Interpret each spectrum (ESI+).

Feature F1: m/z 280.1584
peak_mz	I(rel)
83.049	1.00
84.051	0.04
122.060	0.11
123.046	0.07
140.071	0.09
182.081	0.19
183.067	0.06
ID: Ranked ion formulas (unconfirmed): C12H26NO4S+ (70% of fragment height); C15H22NO4+ (77% of fragment height). Observed at 7.1 min.

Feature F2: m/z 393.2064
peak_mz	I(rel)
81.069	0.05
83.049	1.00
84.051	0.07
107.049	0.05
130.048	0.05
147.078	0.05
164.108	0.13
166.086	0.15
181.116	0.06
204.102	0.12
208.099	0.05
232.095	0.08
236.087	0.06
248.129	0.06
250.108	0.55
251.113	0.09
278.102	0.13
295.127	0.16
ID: Unassigned. Observed at 7.1 min.

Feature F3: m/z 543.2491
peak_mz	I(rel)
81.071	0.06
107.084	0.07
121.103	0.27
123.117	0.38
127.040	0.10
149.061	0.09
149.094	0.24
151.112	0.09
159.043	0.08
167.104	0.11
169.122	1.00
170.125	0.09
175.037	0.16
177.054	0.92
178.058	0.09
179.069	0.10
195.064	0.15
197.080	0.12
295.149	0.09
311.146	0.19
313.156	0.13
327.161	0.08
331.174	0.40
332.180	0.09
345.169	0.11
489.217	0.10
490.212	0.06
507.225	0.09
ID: Losses from the precursor: 3 H2O to 489.217. Fragments with one fitting formula: 123.117 C9H15+, 81.071 C6H9+. Observed at 7.3 min.

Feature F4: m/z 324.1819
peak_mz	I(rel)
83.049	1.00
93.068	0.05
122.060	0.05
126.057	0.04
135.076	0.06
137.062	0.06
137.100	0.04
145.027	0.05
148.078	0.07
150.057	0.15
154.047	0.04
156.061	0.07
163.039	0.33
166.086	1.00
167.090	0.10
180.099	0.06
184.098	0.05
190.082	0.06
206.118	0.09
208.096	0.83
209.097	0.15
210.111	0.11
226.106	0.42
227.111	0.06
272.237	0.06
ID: Tentative composition C17H26NO5+. Observed at 7.3 min.
Annotated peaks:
83.049 C5H7O+
93.068 C7H9+
122.060 C7H8NO+
145.027 C9H5O2+
163.039 C9H7O3+
166.086 C9H12NO2+
184.098 C9H14NO3+
206.118 C12H16NO2+
208.096 C11H14NO3+
210.111 C11H16NO3+
226.106 C11H16NO4+ (C6H10O lost)

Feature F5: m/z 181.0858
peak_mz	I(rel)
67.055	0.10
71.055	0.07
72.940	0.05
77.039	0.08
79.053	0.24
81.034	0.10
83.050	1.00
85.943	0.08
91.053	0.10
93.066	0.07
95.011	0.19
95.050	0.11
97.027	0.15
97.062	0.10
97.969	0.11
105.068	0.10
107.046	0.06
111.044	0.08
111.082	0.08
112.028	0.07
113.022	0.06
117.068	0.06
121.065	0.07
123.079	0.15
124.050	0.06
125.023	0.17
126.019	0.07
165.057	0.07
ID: Tentative composition C10H13O3+. Observed at 7.4 min.
Annotated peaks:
67.055 C5H7+
77.039 C6H5+
79.053 C6H7+
81.034 C5H5O+
83.050 C5H7O+ (C5H6O2 lost)
91.053 C7H7+ (C3H6O3 lost)
95.050 C6H7O+ (C4H6O2 lost)
97.027 C5H5O2+ (C5H8O lost)
111.044 C6H7O2+ (C4H6O lost)
111.082 C7H11O+ (C3H2O2 lost)
113.022 C5H5O3+ (C5H8 lost)
121.065 C8H9O+ (C2H4O2 lost)
123.079 C8H11O+ (C2H2O2 lost)
125.023 C6H5O3+ (C4H8 lost)

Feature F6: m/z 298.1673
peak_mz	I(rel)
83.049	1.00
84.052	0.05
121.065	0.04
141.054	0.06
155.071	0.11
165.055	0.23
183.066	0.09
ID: Ranked ion formulas (unconfirmed): C15H24NO5+ (89% of fragment height). If C15H24NO5+: fragment formulas: 183.066 C9H11O4+, 165.055 C9H9O3+, 155.071 C8H11O3+, 141.054 C7H9O3+, 121.065 C8H9O+, 83.049 C5H7O+. Observed at 7.4 min.

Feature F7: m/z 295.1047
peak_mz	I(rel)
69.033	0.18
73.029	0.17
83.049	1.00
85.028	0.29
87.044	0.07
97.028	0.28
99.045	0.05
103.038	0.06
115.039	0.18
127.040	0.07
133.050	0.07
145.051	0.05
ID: Losses from the precursor: C6H12O6 to 115.039. Ranked ion formulas (unconfirmed): C11H19O9+ (92% of fragment height); C12H15N4O5+ (100% of fragment height). The first would be C11H18O9 as [M+H]+. If C11H19O9+: fragment formulas: 145.051 C6H9O4+, 133.050 C5H9O4+, 127.040 C6H7O3+, 115.039 C5H7O3+, 103.038 C4H7O3+, 99.045 C5H7O2+, 97.028 C5H5O2+, 87.044 C4H7O2+, 85.028 C4H5O2+, 83.049 C5H7O+, 73.029 C3H5O2+, 69.033 C4H5O+. Observed at 7.4 min.

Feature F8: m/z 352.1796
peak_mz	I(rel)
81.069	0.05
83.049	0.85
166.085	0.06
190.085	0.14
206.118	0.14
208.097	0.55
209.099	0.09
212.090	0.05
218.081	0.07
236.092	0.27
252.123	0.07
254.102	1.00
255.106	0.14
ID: Losses from the precursor: C6H10O4 to 206.118. Ranked ion formulas (unconfirmed): C18H26NO6+ (86% of fragment height). Observed at 7.5 min.

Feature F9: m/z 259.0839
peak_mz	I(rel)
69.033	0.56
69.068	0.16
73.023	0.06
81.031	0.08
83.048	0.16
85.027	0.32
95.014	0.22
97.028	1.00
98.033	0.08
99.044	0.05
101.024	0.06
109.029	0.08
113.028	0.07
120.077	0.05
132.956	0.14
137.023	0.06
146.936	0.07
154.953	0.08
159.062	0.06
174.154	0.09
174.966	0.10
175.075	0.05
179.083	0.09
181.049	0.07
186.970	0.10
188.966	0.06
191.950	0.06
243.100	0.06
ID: Tentative composition C11H15O7+. Observed at 7.5 min.
Annotated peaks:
69.033 C4H5O+
83.048 C5H7O+
85.027 C4H5O2+
95.014 C5H3O2+
97.028 C5H5O2+
99.044 C5H7O2+
101.024 C4H5O3+
109.029 C6H5O2+
137.023 C7H5O3+
181.049 C9H9O4+ (C2H6O3 lost)

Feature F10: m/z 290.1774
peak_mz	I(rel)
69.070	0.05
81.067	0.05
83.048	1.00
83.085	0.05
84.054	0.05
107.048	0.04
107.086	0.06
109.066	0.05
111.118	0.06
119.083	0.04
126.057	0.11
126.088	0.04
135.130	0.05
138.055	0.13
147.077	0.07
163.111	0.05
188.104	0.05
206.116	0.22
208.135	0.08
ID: Tentative composition C17H24NO3+. Observed at 7.5 min.
Annotated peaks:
69.070 C5H9+
83.048 C5H7O+
83.085 C6H11+
107.048 C7H7O+
107.086 C8H11+
111.118 C8H15+
138.055 C7H8NO2+
163.111 C11H15O+
206.116 C12H16NO2+ (C5H8O lost)
208.135 C12H18NO2+ (C5H6O lost)

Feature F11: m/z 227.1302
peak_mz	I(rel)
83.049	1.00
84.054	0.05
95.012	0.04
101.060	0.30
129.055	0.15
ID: Ranked ion formulas (unconfirmed): C12H19O4+ (83% of fragment height). Observed at 7.6 min.

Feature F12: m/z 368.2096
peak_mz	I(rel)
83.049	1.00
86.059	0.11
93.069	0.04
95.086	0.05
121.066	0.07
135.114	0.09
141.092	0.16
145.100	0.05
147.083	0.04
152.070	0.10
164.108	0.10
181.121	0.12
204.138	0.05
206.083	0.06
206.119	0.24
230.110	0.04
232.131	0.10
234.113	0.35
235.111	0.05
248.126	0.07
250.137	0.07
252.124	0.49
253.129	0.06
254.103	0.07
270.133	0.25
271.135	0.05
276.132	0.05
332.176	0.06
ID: Fragments with one fitting formula: 141.092 C8H13O2+, 86.059 C4H8NO+. Observed at 7.6 min.

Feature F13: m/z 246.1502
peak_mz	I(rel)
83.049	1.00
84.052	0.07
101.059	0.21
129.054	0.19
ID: Ranked ion formulas (unconfirmed): C15H20NO2+ (62% of fragment height). The first would be C15H19NO2 as [M+H]+. If C15H20NO2+: fragment formulas: 101.059 C5H9O2+, 83.049 C5H7O+. Observed at 7.7 min.

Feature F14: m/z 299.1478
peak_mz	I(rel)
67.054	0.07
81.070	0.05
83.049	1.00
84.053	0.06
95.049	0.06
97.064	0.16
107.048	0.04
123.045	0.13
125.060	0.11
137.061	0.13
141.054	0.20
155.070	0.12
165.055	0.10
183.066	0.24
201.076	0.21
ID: Ranked ion formulas (unconfirmed): C15H23O6+ (87% of fragment height). Observed at 7.8 min.

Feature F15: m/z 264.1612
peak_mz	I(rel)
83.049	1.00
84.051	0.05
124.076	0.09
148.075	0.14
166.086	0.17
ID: Ranked ion formulas (unconfirmed): C15H22NO3+ (82% of fragment height). If C15H22NO3+: fragments: 166.086 C9H12NO2+, 148.075 C9H10NO+, 124.076 C7H10NO+, 83.049 C5H7O+. Observed at 7.9 min.

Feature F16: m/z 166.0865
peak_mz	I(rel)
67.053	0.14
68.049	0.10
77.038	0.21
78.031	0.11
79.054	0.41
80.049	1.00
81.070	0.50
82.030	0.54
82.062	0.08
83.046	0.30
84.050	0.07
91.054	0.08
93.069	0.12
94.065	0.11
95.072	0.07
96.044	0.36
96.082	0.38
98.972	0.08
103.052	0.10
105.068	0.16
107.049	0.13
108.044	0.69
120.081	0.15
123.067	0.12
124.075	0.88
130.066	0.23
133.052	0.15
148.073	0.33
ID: Likely formula C9H11NO2 ([M+H]+, ion C9H12NO2+). Observed at 8.0 min.
Annotated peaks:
67.053 C5H7+ (C4H5NO2 lost)
68.049 C4H6N+ (C5H6O2 lost)
77.038 C6H5+ (C3H7NO2 lost)
79.054 C6H7+ (C3H5NO2 lost)
80.049 C5H6N+ (C4H6O2 lost)
81.070 C6H9+ (C3H3NO2 lost)
91.054 C7H7+ (C2H5NO2 lost)
93.069 C7H9+ (C2H3NO2 lost)
94.065 C6H8N+ (C3H4O2 lost)
96.044 C5H6NO+ (C4H6O lost)
96.082 C6H10N+ (C3H2O2 lost)
107.049 C7H7O+ (C2H5NO lost)
108.044 C6H6NO+ (C3H6O lost)
120.081 C8H10N+ (CH2O2 lost)
124.075 C7H10NO+ (C2H2O lost)
130.066 C9H8N+ (2 H2O lost)

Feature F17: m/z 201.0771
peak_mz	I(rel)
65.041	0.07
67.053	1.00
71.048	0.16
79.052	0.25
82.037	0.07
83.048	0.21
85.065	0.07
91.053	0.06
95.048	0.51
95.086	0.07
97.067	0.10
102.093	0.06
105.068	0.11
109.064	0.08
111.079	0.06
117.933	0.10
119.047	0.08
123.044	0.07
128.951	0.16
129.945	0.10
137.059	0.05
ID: Likely formula C9H12O5 ([M+H]+, ion C9H13O5+). Observed at 8.1 min.
Annotated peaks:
67.053 C5H7+
71.048 C4H7O+
79.052 C6H7+
83.048 C5H7O+
85.065 C5H9O+
91.053 C7H7+
95.048 C6H7O+
95.086 C7H11+
105.068 C8H9+ (CH4O5 lost)
109.064 C7H9O+ (C2H4O4 lost)
111.079 C7H11O+ (C2H2O4 lost)
123.044 C7H7O2+ (C2H6O3 lost)
137.059 C8H9O2+ (CH2O2 + H2O lost)

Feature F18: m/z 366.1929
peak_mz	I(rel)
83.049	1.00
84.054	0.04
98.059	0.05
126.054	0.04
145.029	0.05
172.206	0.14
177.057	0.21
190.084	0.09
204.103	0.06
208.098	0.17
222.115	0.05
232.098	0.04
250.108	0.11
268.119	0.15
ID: Tentative composition C19H28NO6+. Observed at 8.1 min.
Annotated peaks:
83.049 C5H7O+
98.059 C5H8NO+
126.054 C6H8NO2+
145.029 C9H5O2+
190.084 C11H12NO2+
204.103 C12H14NO2+
208.098 C11H14NO3+
232.098 C13H14NO3+
250.108 C13H16NO4+
268.119 C13H18NO5+ (C6H10O lost)

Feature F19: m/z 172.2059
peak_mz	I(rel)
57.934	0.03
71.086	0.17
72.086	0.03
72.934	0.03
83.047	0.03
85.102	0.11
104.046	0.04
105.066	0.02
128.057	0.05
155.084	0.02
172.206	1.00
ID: Tentative composition C11H26N+. Observed at 8.1 min.
Annotated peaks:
71.086 C5H11+
85.102 C6H13+ (C5H13N lost)
172.206 C11H26N+ (precursor)

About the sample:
Listed for the study as a whole: Myoporeae, Eremophila, Bontia daphnoides, Myoporum
Instrument: micrOTOF-Q II
Study design: Leaf extracts of 291 species and subspecies of the plant tribe Myoporeae, mainly Eremophila, were profiled by untargeted LC-MS/MS to build a molecular network of chemical diversity. Samples are grouped by phylogenetic clade, leaf traits, pollination, distribution and traditional use. Pooled QC samples are included.
This injection: material: leaf extract
Study: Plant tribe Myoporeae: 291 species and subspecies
